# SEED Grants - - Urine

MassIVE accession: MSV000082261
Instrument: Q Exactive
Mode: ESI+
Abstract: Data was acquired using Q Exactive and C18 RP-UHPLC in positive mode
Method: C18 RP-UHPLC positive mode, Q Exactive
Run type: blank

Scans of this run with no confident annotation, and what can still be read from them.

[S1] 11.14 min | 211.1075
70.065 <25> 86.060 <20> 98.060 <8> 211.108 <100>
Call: C10H15N2O3+; most likely C10H14N2O3 as [M+H]+. No structure assigned. Estimated probability 0.90.
Annotated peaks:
- m/z 211.108 C10H15N2O3+ (precursor)
- m/z 98.060 C5H8NO+ (loss of C5H7NO2)
- m/z 86.060 C4H8NO+ (loss of C6H7NO2)
- m/z 70.065 C4H8N+ (loss of C6H7NO3)
Ranked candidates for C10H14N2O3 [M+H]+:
- Cyclic-Pro-hyp, O=C1C2CC(O)CN2C(=O)C2CCCN12 (0.35)
- 2-[[(2S)-pyrrolidine-2-carbonyl]amino]pent-4-ynoic acid, C#CCC(NC(=O)C1CCCN1)C(=O)O (0.04)
- none of these (0.61)

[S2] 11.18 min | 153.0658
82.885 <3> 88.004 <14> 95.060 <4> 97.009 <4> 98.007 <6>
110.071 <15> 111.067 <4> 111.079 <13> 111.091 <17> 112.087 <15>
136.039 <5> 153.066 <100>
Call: Composition C7H9N2O2+; not identified further. This scan alone may not settle the call.

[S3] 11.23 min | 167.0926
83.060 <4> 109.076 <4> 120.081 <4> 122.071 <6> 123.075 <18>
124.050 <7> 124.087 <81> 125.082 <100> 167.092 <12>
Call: C7H11N4O+; most likely C7H10N4O as [M+H]+. No structure assigned. Estimated probability 0.89.
Annotated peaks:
- m/z 167.092 C7H11N4O+ (precursor)
- m/z 125.082 C5H9N4+ (loss of C2H2O)
- m/z 124.087 C6H10N3+ (loss of HNCO)
- m/z 124.050 C5H6N3O+ (loss of C2H5N)
- m/z 122.071 C6H8N3+ (loss of CH3NO)
- m/z 109.076 C6H9N2+ (loss of CH2N2O)
- m/z 83.060 C4H7N2+ (loss of C3H4N2O)
Ranked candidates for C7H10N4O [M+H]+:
- N-(2-amino-6-methylpyrimidin-4-yl)acetamide, CC(=O)Nc1cc(C)nc(N)n1 (0.29)
- CC(=O)Nc1nc(C)nc(C)n1 (in silico) (0.05)
- none of these (0.66)

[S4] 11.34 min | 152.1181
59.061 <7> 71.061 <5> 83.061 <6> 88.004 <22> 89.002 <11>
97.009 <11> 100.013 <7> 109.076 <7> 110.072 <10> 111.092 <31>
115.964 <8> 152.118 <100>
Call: Best ion formula, uncertain: C8H14N3+. Estimated probability 0.83.
Annotated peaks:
- m/z 152.118 C8H14N3+ (precursor)
- m/z 111.092 C6H11N2+ (loss of C2H3N)
- m/z 110.072 C5H8N3+ (loss of C3H6)
- m/z 109.076 C6H9N2+ (loss of C2H5N)
- m/z 83.061 C4H7N2+ (loss of C4H7N)
- m/z 71.061 C3H7N2+ (loss of C5H7N)
- m/z 59.061 C2H7N2+ (loss of C6H7N)

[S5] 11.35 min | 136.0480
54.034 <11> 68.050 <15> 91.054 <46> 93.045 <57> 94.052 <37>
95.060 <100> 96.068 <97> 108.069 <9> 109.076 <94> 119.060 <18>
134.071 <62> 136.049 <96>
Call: Fragments with one fitting formula: 68.050 C4H6N+, 54.034 C3H4N+. Formula: undetermined. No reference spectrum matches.

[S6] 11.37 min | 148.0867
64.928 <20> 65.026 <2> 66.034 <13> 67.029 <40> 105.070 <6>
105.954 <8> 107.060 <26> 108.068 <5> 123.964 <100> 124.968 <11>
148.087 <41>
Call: Best ion formula, uncertain: C8H10N3+. Some main peaks are unassigned, so the spectrum may be mixed.

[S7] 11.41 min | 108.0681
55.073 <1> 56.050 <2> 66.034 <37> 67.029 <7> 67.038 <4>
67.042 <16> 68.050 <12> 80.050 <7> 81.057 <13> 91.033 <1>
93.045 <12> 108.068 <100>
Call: Precursor loses HCN to 81.057. Fragments with one fitting formula: 93.045 C5H5N2+, 80.050 C5H6N+, 68.050 C4H6N+, 67.029 C3H3N2+, 66.034 C4H4N+. Formula: undetermined. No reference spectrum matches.

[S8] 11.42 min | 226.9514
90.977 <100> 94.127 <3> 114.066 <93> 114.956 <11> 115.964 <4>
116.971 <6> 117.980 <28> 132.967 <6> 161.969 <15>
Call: Reads as inorganic or metal-containing ion. Estimated probability 0.80.

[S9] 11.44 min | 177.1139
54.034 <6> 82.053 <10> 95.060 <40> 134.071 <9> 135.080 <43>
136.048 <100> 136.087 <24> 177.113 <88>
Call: Best ion formula, uncertain: C9H13N4+. Estimated probability 0.64.
Annotated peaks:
- m/z 177.113 C9H13N4+ (precursor)
- m/z 136.087 C7H10N3+ (loss of C2H3N)
- m/z 135.080 C7H9N3+•
- m/z 134.071 C7H8N3+ (loss of C2H5N)
- m/z 95.060 C5H7N2+ (loss of C4H6N2)
- m/z 54.034 C3H4N+ (loss of C6H9N3)

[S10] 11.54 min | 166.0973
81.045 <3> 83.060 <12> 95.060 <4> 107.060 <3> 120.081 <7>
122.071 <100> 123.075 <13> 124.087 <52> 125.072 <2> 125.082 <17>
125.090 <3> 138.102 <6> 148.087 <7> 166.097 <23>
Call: C8H12N3O+; most likely C8H11N3O as [M+H]+. No structure assigned. Estimated probability 0.89.
Annotated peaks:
- m/z 166.097 C8H12N3O+ (precursor)
- m/z 148.087 C8H10N3+ (loss of H2O)
- m/z 138.102 C7H12N3+ (loss of CO)
- m/z 124.087 C6H10N3+ (loss of C2H2O)
- m/z 122.071 C6H8N3+ (loss of C2H4O)
- m/z 83.060 C4H7N2+ (loss of C4H5NO)
Ranked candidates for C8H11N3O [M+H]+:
- N-[(2-methylpyrimidin-4-yl)methyl]acetamide, CC(=O)NCc1ccnc(C)n1 (0.05)
- CC(=O)Cc1cnc(C)nc1N (in silico) (0.05)
- Cc1ncc(CCC=O)c(N)n1 (in silico) (0.03)
- none of these (0.87)

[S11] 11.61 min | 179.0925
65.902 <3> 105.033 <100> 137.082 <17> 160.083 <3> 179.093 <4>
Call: C8H11N4O+; most likely C8H10N4O as [M+H]+. No structure assigned. Estimated probability 0.77.
Annotated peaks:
- m/z 179.093 C8H11N4O+ (precursor)
- m/z 137.082 C6H9N4+ (loss of C2H2O)
Ranked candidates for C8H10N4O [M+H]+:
- N-(diaminomethylideneamino)benzamide, NC(N)=NNC(=O)c1ccccc1 (0.29)
- N-[(E)-C-aminocarbonohydrazonoyl]benzamide, NN=C(N)NC(=O)c1ccccc1 (0.12)
- none of these (0.59)

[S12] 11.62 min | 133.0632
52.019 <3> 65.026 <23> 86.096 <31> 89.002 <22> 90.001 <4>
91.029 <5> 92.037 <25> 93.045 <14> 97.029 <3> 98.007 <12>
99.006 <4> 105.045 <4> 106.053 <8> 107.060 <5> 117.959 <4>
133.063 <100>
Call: Precursor loses HCN to 106.053. Fragments with one fitting formula: 105.045 C6H5N2+, 93.045 C5H5N2+, 91.029 C5H3N2+, 86.096 C5H12N+. Possible markers: 86.096 (leucine or isoleucine immonium). Formula: undetermined. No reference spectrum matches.

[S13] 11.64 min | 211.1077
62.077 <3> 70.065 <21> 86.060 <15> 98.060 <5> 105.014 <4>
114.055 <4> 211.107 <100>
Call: Tentatively Cyclic-Pro-hyp, O=C1C2CC(O)CN2C(=O)C2CCCN12 or a related isomer (C10H14N2O3, [M+H]+). Likely class: Carboxylic acids and derivatives. Estimated probability 0.59.
Annotated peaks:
- m/z 211.107 C10H15N2O3+ (precursor)
- m/z 114.055 C5H8NO2+ (loss of C5H7NO)
- m/z 98.060 C5H8NO+ (loss of C5H7NO2)
- m/z 86.060 C4H8NO+ (loss of C6H7NO2)
- m/z 70.065 C4H8N+ (loss of C6H7NO3)
Ranked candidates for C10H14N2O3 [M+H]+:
- Cyclic-Pro-hyp, O=C1C2CC(O)CN2C(=O)C2CCCN12 (0.59)
- none of these (0.41)

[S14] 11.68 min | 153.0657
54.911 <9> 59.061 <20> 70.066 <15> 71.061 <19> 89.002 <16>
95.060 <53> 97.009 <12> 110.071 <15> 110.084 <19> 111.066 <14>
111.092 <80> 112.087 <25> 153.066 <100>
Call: Best ion formula, uncertain: C7H9N2O2+.

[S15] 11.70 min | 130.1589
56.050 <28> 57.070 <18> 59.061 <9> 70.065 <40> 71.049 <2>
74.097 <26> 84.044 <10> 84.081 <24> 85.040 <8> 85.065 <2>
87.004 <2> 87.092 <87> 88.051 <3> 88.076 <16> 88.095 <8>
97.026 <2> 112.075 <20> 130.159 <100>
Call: Composition C8H20N+; not identified further.

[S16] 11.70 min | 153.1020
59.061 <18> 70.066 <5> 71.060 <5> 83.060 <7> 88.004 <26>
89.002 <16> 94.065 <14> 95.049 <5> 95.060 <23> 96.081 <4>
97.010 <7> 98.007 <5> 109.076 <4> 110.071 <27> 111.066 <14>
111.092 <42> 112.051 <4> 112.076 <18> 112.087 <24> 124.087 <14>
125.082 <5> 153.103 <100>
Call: Best ion formula, uncertain: C8H13N2O+. Estimated probability 0.56.
Annotated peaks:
- m/z 153.103 C8H13N2O+ (precursor)
- m/z 112.076 C6H10NO+ (loss of C2H3N)
- m/z 111.092 C6H11N2+ (loss of C2H2O)
- m/z 109.076 C6H9N2+ (loss of C2H4O)
- m/z 96.081 C6H10N+ (loss of C2H3NO)
- m/z 95.060 C5H7N2+ (loss of C3H6O)
- m/z 95.049 C6H7O+ (loss of C2H6N2)
- m/z 94.065 C6H8N+ (loss of C2H5NO)
- m/z 83.060 C4H7N2+ (loss of C4H6O)
- m/z 71.060 C3H7N2+ (loss of C5H6O)
- m/z 70.066 C4H8N+ (loss of C4H5NO)
- m/z 59.061 C2H7N2+ (loss of C6H6O)

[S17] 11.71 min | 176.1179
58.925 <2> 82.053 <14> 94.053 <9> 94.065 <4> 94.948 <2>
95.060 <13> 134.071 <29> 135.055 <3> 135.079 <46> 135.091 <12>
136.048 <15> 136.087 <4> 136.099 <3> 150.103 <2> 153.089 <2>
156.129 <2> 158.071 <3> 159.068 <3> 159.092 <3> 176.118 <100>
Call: Best ion formula, uncertain: C10H14N3+. Estimated probability 0.83.
Annotated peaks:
- m/z 176.118 C10H14N3+ (precursor)
- m/z 159.092 C10H11N2+ (loss of NH3)
- m/z 150.103 C8H12N3+ (loss of C2H2)
- m/z 136.087 C7H10N3+ (loss of C3H4)
- m/z 135.091 C8H11N2+ (loss of C2H3N)
- m/z 135.079 C7H9N3+•
- m/z 134.071 C7H8N3+ (loss of C3H6)
- m/z 95.060 C5H7N2+ (loss of C5H7N)
- m/z 94.065 C6H8N+ (loss of C4H6N2)
- m/z 94.053 C5H6N2+•

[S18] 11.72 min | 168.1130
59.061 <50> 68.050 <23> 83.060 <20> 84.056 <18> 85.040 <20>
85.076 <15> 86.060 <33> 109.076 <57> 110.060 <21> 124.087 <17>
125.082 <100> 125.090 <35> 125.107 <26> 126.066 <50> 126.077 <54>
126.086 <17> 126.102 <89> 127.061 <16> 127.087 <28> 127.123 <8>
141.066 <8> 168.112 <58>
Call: Composition C8H14N3O+; not identified further. Estimated probability 0.96.
Annotated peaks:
- m/z 168.112 C8H14N3O+ (precursor)
- m/z 127.087 C6H11N2O+ (loss of C2H3N)
- m/z 126.102 C6H12N3+ (loss of C2H2O)
- m/z 126.066 C5H8N3O+ (loss of C3H6)
- m/z 125.107 C7H13N2+ (loss of HNCO)
- m/z 124.087 C6H10N3+ (loss of C2H4O)
- m/z 110.060 C6H8NO+ (loss of C2H6N2)
- m/z 109.076 C6H9N2+ (loss of C2H5NO)
- m/z 86.060 C4H8NO+ (loss of C4H6N2)
- m/z 85.076 C4H9N2+ (loss of C4H5NO)
- m/z 85.040 C3H5N2O+ (loss of C5H9N)
- m/z 84.056 C3H6N3+ (loss of C5H8O)
- m/z 83.060 C4H7N2+ (loss of C4H7NO)
- m/z 68.050 C4H6N+ (loss of C4H8N2O)
- m/z 59.061 C2H7N2+ (loss of C6H7NO)

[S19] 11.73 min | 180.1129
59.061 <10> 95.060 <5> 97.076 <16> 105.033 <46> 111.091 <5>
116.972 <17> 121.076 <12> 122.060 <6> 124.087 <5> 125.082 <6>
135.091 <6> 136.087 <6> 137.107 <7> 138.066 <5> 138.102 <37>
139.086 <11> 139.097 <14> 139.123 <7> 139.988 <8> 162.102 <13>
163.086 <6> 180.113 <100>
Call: C9H14N3O+; most likely C9H13N3O as [M+H]+. No structure assigned. Estimated probability 0.76.
Annotated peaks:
- m/z 180.113 C9H14N3O+ (precursor)
- m/z 163.086 C9H11N2O+ (loss of NH3)
- m/z 162.102 C9H12N3+ (loss of H2O)
- m/z 139.086 C7H11N2O+ (loss of C2H3N)
- m/z 138.102 C7H12N3+ (loss of C2H2O)
- m/z 138.066 C6H8N3O+ (loss of C3H6)
- m/z 137.107 C8H13N2+ (loss of HNCO)
- m/z 136.087 C7H10N3+ (loss of C2H4O)
- m/z 135.091 C8H11N2+ (loss of CH3NO)
- m/z 124.087 C6H10N3+ (loss of C3H4O)
- m/z 122.060 C7H8NO+ (loss of C2H6N2)
- m/z 121.076 C7H9N2+ (loss of C2H5NO)
- m/z 111.091 C6H11N2+ (loss of C3H3NO)
- m/z 105.033 C7H5O+ (loss of C2H9N3)
- m/z 97.076 C5H9N2+ (loss of C4H5NO)
- m/z 95.060 C5H7N2+ (loss of C4H7NO)
- m/z 59.061 C2H7N2+ (loss of C7H7NO)

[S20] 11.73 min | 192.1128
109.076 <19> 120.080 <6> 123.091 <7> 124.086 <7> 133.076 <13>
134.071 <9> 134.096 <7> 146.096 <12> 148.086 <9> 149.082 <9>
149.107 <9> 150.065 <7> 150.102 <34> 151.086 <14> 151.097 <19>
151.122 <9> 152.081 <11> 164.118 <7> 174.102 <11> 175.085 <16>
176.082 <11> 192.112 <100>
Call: Best ion formula, uncertain: C10H14N3O+. Estimated probability 0.78.
Annotated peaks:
- m/z 192.112 C10H14N3O+ (precursor)
- m/z 176.082 C9H10N3O+ (loss of CH4)
- m/z 174.102 C10H12N3+ (loss of H2O)
- m/z 164.118 C9H14N3+ (loss of CO)
- m/z 152.081 C7H10N3O+ (loss of C3H4)
- m/z 151.086 C8H11N2O+ (loss of C2H3N)
- m/z 150.102 C8H12N3+ (loss of C2H2O)
- m/z 150.065 C7H8N3O+ (loss of C3H6)
- m/z 149.107 C9H13N2+ (loss of HNCO)
- m/z 148.086 C8H10N3+ (loss of C2H4O)
- m/z 134.096 C9H12N+ (loss of CH2N2O)
- m/z 134.071 C7H8N3+ (loss of C3H6O)
- m/z 133.076 C8H9N2+ (loss of C2H5NO)
- m/z 124.086 C6H10N3+ (loss of C4H4O)
- m/z 123.091 C7H11N2+ (loss of C3H3NO)
- m/z 120.080 C8H10N+ (loss of C2H4N2O)
- m/z 109.076 C6H9N2+ (loss of C4H5NO)

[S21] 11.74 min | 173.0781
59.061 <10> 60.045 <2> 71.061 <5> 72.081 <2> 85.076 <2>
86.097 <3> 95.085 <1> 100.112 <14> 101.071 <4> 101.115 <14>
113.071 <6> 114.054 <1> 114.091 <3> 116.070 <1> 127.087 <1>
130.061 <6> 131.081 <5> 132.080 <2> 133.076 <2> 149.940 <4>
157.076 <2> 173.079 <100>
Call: Fragments with one fitting formula: 131.081 C5H11N2O2+, 127.087 C6H11N2O+, 116.070 C5H10NO2+, 114.054 C5H8NO2+, 113.071 C5H9N2O+, 101.071 C4H9N2O+, 71.061 C3H7N2+. Formula: undetermined. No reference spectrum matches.

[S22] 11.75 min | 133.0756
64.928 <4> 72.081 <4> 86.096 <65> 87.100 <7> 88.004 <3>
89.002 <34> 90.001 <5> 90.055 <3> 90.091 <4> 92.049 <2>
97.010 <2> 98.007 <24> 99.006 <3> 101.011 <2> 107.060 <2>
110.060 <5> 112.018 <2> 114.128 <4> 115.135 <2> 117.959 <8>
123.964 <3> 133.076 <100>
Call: Best ion formula, uncertain: C8H9N2+. May be an in-source fragment.
